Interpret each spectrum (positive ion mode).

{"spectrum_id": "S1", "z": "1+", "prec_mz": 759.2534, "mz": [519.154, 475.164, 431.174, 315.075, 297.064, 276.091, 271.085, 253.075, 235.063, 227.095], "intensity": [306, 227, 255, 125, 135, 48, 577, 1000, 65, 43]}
Ranked ion formulas (unconfirmed): C41H40N2NaO11+ (98% of fragment height). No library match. RT = 7.7 min

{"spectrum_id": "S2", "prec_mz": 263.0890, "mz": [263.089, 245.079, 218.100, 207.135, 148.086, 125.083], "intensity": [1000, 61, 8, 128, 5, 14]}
Tentative composition C12H16NaO5+. This ion alone may not settle the call. RT = 7.7 min

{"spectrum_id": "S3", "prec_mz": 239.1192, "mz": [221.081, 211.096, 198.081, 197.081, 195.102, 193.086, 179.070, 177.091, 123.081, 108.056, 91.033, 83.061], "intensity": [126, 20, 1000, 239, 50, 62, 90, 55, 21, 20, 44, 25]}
Probably not a sample metabolite as such: calcium adduct ion, CaC11H21NO2+. Confidence 0.52. RT = 7.7 min
